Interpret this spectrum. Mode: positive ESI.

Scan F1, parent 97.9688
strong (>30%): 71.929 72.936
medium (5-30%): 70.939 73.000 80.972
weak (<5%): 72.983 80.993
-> Likely inorganic or metal-containing ion. Retention time: 0.8 min.

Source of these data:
Organism: Homo sapiens
MS platform: 6540 Q-TOF LC/MS
Time: 16 h
Material: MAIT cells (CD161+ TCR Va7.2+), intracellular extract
Treatment: IL-12/IL-18 cytokines
Study: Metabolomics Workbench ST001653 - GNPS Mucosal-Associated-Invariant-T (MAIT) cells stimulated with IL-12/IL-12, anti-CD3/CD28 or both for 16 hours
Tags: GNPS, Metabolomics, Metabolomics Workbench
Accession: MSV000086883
